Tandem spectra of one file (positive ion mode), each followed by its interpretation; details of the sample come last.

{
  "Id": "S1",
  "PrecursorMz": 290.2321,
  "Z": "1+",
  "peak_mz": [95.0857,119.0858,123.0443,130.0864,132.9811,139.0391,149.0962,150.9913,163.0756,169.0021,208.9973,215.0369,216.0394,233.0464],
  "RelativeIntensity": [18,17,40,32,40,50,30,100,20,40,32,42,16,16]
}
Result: Low-mass fragments fit 130.0864 C6H12NO2+. Formula: undetermined. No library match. RT 163 s.

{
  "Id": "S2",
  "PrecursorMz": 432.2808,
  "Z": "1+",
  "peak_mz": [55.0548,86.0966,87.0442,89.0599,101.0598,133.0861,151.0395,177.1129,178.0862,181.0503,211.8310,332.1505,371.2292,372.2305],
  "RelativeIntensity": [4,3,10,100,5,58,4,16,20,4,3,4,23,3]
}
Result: Likely Nonaethylene glycol, OCCOCCOCCOCCOCCOCCOCCOCCOCCO (C18H38O10, [M+NH4]+). Class: Organooxygen compounds. Estimated probability 0.83. RT 147 s.
Fragment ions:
  55.0548 C4H7+
  87.0442 C4H7O2+
  89.0599 C4H9O2+
  101.0598 C5H9O2+
  133.0861 C6H13O3+
  151.0395 C8H7O3+
  177.1129 C8H17O4+
  178.0862 C10H12NO2+
  371.2292 C16H35O9+ (C2H7NO lost)
Chance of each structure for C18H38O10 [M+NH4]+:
  Nonaethylene glycol, OCCOCCOCCOCCOCCOCCOCCOCCOCCO: 0.83
  other: 0.17

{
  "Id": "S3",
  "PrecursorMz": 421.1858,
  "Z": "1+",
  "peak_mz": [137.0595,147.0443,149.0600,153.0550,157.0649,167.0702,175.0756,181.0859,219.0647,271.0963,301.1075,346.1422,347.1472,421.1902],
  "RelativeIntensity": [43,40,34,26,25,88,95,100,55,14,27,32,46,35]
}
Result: Low-mass fragments fit 153.0550 C8H9O3+. Formula: undetermined. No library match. RT 162 s.

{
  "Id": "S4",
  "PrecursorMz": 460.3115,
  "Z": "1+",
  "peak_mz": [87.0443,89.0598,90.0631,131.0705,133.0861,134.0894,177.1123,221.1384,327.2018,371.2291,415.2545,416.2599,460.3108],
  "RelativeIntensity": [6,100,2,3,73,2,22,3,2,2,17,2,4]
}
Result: Tentatively PEG-10EO, CCOCCOCCOCCOCCOCCOCCOCCOCCOCCO (C20H42O10, [M+NH4]+). Class: Organooxygen compounds. Estimated probability 0.55. RT 157 s.
Fragment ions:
  87.0443 C4H7O2+
  89.0598 C4H9O2+
  133.0861 C6H13O3+
  177.1123 C8H17O4+
  415.2545 C18H39O10+ (C2H7N lost)
  460.3108 precursor
Chance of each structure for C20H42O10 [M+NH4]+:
  PEG-10EO, CCOCCOCCOCCOCCOCCOCCOCCOCCOCCO: 0.55
  other: 0.45

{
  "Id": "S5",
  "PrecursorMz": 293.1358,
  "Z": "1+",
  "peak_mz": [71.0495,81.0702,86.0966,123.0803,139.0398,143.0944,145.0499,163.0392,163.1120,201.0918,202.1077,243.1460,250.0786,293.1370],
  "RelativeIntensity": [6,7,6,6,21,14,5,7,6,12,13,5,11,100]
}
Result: Low-mass fragments fit 163.1120 C11H15O+, 145.0499 C6H9O4+, 123.0803 C8H11O+, 86.0966 C5H12N+, 81.0702 C6H9+, 71.0495 C4H7O+. Formula: undetermined. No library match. RT 146 s.

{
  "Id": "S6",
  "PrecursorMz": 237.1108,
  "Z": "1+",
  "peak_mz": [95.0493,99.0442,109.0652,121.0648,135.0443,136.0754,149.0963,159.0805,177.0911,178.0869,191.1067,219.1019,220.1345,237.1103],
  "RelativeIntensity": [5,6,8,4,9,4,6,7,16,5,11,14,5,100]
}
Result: Neutral losses: CH2O2 to 191.1067, C2H4O2 to 177.0911. Low-mass fragments fit 149.0963 C10H13O+, 121.0648 C8H9O+, 109.0652 C7H9O+, 99.0442 C5H7O2+, 95.0493 C6H7O+. Formula candidates: C8H18ClN4O2+ (77% of fragment height). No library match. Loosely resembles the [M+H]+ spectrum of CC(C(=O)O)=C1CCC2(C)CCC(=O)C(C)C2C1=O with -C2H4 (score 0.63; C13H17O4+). RT 140 s.

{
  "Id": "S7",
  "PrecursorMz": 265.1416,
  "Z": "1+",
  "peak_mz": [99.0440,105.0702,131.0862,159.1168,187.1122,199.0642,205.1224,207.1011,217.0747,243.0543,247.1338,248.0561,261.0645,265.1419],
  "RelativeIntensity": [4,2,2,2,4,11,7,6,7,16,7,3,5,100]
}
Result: Low-mass fragments fit 159.1168 C12H15+, 99.0440 C5H7O2+. Formula: undetermined. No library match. RT 142 s.

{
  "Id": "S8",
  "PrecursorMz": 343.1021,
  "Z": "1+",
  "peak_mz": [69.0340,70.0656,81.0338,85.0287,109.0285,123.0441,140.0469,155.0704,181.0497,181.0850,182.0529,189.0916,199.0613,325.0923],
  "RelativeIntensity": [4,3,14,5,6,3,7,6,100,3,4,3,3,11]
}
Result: Tentatively COc1cc(C(=O)OCC2OC(O)C(O)C(O)C2O)cc(OC)c1O or a related isomer (C15H20O10, [M+H-H2O]+). Class: Tannins. Estimated probability 0.52. RT 154 s.
Fragment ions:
  69.0340 C4H5O+
  81.0338 C5H5O+
  85.0287 C4H5O2+
  109.0285 C6H5O2+
  155.0704 C8H11O3+ (C7H8O6 lost)
  181.0497 C9H9O4+ (C6H10O5 lost)
  325.0923 C15H17O8+ (H2O lost)
Chance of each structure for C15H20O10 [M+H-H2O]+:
  COc1cc(C(=O)OCC2OC(O)C(O)C(O)C2O)cc(OC)c1O: 0.41
  Benzoic acid + 1O, 2MeO, O-Hex, COc1cc(C(=O)OC2OC(CO)C(O)C(O)C2O)cc(OC)c1O: 0.05
  other: 0.54

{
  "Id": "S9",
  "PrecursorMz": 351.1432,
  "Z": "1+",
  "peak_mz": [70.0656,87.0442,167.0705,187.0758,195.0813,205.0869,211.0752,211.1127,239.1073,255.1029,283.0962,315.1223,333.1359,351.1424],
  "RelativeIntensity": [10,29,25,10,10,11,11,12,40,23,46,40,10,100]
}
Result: Reads as calcium adduct ion (CaC12H27N2O7+). Estimated probability 0.53. RT 149 s.

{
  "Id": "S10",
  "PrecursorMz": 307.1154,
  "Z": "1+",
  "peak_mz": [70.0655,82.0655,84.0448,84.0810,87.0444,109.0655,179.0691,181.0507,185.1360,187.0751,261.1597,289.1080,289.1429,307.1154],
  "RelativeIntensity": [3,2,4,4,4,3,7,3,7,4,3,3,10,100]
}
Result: Low-mass fragments fit 109.0655 C7H9O+, 87.0444 C4H7O2+, 84.0810 C5H10N+, 84.0448 C4H6NO+, 82.0655 C5H8N+, 70.0655 C4H8N+. Formula: undetermined. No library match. RT 148 s.

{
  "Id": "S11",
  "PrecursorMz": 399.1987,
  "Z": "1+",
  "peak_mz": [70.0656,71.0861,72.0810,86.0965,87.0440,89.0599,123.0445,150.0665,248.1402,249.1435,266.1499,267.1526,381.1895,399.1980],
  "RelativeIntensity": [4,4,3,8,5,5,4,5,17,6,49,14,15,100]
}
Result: Neutral losses: H2O to 381.1895. Low-mass fragments fit 123.0445 C7H7O2+, 89.0599 C4H9O2+, 87.0440 C4H7O2+, 86.0965 C5H12N+, 72.0810 C4H10N+, 71.0861 C5H11+, 70.0656 C4H8N+. Formula: undetermined. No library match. RT 156 s.

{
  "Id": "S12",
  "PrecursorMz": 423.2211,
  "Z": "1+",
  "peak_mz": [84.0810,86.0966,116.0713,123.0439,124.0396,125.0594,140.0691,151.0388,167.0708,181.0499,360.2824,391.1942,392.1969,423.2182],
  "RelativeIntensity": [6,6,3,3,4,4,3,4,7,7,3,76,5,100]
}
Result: Tentative composition C17H36NaO10+. This ion alone may not settle the call. Estimated probability 0.60. RT 154 s.
Fragment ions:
  123.0439 C7H7O2+
  125.0594 C7H9O2+
  151.0388 C8H7O3+
  167.0708 C9H11O3+
  181.0499 C9H9O4+
  391.1942 C16H32NaO9+ (CH4O lost)
  423.2182 precursor

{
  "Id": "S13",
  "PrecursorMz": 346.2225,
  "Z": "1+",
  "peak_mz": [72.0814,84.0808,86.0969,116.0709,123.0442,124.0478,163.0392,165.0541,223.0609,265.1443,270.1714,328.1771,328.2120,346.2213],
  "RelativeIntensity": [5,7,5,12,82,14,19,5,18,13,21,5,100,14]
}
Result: Neutral losses: H2O to 328.2120. Low-mass fragments fit 123.0442 C7H7O2+, 116.0709 C5H10NO2+, 86.0969 C5H12N+, 84.0808 C5H10N+. Formula: undetermined. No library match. RT 141 s.

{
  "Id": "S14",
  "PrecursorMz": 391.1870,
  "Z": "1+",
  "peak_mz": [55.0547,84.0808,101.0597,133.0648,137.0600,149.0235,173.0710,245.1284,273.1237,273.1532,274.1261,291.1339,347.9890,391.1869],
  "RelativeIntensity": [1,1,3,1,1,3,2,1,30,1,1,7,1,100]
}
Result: Low-mass fragments fit 101.0597 C5H9O2+. Formula candidates: C20H27N2O6+ (78% of fragment height). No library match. RT 158 s.

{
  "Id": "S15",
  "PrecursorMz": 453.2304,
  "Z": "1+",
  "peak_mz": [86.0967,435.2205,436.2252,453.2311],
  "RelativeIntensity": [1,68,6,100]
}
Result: Tentative composition C19H34N4NaO7+. This ion alone may not settle the call. Estimated probability 0.54. RT 150 s.
Fragment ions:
  435.2205 C19H32N4NaO6+ (H2O lost)
  453.2311 precursor

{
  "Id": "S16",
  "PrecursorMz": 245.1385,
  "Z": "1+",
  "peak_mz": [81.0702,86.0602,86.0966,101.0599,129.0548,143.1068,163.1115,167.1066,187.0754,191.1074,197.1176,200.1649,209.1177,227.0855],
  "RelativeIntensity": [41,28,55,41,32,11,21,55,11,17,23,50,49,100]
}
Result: Neutral losses: 2 H2O to 209.1177, 3 H2O to 191.1074. Low-mass fragments fit 143.1068 C8H15O2+, 129.0548 C6H9O3+, 101.0599 C5H9O2+, 86.0966 C5H12N+, 86.0602 C4H8NO+, 81.0702 C6H9+. Formula: undetermined. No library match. RT 139 s.

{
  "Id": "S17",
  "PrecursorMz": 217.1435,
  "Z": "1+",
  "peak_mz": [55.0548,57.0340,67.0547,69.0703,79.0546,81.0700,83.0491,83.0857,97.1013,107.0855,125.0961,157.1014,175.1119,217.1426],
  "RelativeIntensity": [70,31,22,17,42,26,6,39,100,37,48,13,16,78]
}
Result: Tentatively the lipid MG 8:0;O (C11H22O5, [M+H-H2O]+). Estimated probability 0.76. RT 157 s.
Fragment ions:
  55.0548 C4H7+ (C7H14O4 lost)
  57.0340 C3H5O+ (C8H16O3 lost)
  67.0547 C5H7+ (C6H14O4 lost)
  69.0703 C5H9+ (C6H12O4 lost)
  79.0546 C6H7+ (C5H14O4 lost)
  81.0700 C6H9+ (C5H12O4 lost)
  83.0491 C5H7O+ (C6H14O3 lost)
  83.0857 C6H11+ (C5H10O4 lost)
  97.1013 C7H13+ (C4H8O4 lost)
  107.0855 C8H11+ (C3H10O4 lost)
  125.0961 C8H13O+ (C3H8O3 lost)
  217.1426 precursor

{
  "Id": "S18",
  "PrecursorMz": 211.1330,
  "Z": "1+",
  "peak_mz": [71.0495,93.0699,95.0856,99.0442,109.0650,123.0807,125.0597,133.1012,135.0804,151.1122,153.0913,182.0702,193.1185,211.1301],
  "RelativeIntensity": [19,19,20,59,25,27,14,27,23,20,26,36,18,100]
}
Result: Neutral losses: C2H4O2 to 151.1122. Low-mass fragments fit 151.1122 C10H15O+, 135.0804 C9H11O+, 133.1012 C10H13+, 125.0597 C7H9O2+, 123.0807 C8H11O+, 109.0650 C7H9O+, 99.0442 C5H7O2+, 95.0856 C7H11+, 93.0699 C7H9+, 71.0495 C4H7O+. Formula: undetermined. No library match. RT 152 s.

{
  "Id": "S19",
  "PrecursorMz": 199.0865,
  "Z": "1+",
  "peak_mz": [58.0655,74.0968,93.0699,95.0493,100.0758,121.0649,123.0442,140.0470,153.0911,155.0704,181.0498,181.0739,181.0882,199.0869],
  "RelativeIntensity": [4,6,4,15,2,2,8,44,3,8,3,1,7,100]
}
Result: Composition C12H11N2O+; not identified further. A better scan would help confirm this. RT 150 s.

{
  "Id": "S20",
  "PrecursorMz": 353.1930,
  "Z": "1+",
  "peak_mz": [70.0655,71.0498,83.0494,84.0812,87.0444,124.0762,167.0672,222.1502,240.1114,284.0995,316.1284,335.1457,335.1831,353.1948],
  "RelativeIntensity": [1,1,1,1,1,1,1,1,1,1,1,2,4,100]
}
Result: Neutral losses: H2O to 335.1831. Low-mass fragments fit 124.0762 C7H10NO+, 87.0444 C4H7O2+, 84.0812 C5H10N+, 83.0494 C5H7O+, 71.0498 C4H7O+, 70.0655 C4H8N+. Formula: undetermined. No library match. RT 151 s.

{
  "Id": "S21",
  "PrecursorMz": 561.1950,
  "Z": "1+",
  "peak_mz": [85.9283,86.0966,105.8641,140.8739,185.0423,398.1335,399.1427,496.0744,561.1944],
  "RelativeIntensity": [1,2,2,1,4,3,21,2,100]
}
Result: Neutral losses: C6H10O5 to 399.1427. Low-mass fragments fit 86.0966 C5H12N+. Formula: undetermined. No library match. RT 151 s.

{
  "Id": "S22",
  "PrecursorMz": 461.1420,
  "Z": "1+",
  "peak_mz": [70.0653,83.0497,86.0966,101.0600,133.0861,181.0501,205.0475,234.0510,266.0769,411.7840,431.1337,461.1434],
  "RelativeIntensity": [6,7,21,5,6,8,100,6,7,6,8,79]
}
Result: Low-mass fragments fit 133.0861 C6H13O3+, 101.0600 C5H9O2+, 86.0966 C5H12N+, 83.0497 C5H7O+, 70.0653 C4H8N+. Formula: undetermined. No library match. RT 147 s.

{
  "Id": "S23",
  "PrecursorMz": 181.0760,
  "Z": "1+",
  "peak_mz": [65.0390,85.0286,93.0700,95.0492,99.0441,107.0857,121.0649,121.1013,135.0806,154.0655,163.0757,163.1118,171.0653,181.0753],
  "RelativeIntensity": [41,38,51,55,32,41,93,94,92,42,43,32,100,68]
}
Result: Composition C12H9N2+; not identified further. A better scan would help confirm this. RT 150 s.

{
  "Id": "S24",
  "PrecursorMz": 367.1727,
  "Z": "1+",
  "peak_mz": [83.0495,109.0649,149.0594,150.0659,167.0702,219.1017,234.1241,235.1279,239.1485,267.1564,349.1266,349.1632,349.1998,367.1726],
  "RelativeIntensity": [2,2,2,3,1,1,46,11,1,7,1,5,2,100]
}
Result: Tentative composition C17H28NaO7+. A better scan would help confirm this. RT 162 s.

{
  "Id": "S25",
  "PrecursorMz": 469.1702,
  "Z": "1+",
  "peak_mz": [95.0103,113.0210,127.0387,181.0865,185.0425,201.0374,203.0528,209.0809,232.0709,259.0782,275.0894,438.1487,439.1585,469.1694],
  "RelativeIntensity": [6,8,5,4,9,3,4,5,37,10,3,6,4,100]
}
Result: Tentatively COc1cc(C=CCO)cc(OC)c1OC(CO)COC1OC(CO)C(O)C(O)C1O or a related isomer (C20H30O11, [M+Na]+). Estimated probability 0.60. RT 147 s.
Fragment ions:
  95.0103 C3H4NaO2+
  113.0210 C3H6NaO3+
  127.0387 C6H7O3+
  181.0865 C10H13O3+
  185.0425 C6H10NaO5+
  201.0374 C6H10NaO6+
  203.0528 C6H12NaO6+
  209.0809 C11H13O4+
  232.0709 C11H13NaO4+•
  259.0782 C9H16NaO7+
  275.0894 C13H16NaO5+ (C7H14O6 lost)
  438.1487 C19H27NaO10+•
  439.1585 C19H28NaO10+ (CH2O lost)
  469.1694 precursor
Chance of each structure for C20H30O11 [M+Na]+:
  COc1cc(C=CCO)cc(OC)c1OC(CO)COC1OC(CO)C(O)C(O)C1O: 0.60
  other: 0.40

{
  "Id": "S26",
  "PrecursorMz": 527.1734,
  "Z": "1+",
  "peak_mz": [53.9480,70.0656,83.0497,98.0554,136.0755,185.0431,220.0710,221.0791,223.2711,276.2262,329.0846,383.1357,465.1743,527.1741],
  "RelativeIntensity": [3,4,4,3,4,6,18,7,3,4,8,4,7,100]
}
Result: Low-mass fragments fit 83.0497 C5H7O+, 70.0656 C4H8N+. Formula: undetermined. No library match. RT 148 s.

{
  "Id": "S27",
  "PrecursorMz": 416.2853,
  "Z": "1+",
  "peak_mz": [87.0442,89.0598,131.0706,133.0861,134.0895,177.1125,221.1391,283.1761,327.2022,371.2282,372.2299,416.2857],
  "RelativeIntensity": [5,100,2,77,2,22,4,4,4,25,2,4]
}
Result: C18H42NO9+; most likely C18H38O9 as [M+NH4]+. No structure assigned. Class: Organooxygen compounds. Estimated probability 0.84. RT 148 s.
Fragment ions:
  87.0442 C4H7O2+
  89.0598 C4H9O2+
  133.0861 C6H13O3+
  177.1125 C8H17O4+
  371.2282 C16H35O9+ (C2H7N lost)
  416.2857 precursor
Chance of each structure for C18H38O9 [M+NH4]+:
  3,6,9,12,15,18,21,24-octaoxahexacosan-1-ol, CCOCCOCCOCCOCCOCCOCCOCCOCCO: 0.41
  other: 0.59

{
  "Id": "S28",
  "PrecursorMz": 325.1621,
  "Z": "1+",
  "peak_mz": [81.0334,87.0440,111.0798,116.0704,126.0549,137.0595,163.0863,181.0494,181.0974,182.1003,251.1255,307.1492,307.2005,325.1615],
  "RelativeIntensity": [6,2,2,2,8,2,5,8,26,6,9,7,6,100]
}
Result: Composition C15H26NaO6+; not identified further. A better scan would help confirm this. RT 158 s.

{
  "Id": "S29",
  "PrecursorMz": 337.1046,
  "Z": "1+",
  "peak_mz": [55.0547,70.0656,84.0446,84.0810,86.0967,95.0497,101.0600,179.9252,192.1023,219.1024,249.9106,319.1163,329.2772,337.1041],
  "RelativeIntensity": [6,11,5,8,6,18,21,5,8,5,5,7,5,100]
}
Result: Low-mass fragments fit 101.0600 C5H9O2+, 95.0497 C6H7O+, 86.0967 C5H12N+, 84.0810 C5H10N+, 84.0446 C4H6NO+, 70.0656 C4H8N+, 55.0547 C4H7+. Formula: undetermined. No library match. RT 140 s.

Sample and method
Organism or sample type: Homo sapiens
Instrument: Q Exactive
Study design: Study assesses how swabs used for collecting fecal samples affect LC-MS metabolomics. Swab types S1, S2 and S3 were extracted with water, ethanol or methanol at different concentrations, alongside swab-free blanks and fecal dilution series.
Swab type: S2
Extract: 50% methanol
Method: C18 RP-UHPLC Q Exactive positive
Material: feces
Title: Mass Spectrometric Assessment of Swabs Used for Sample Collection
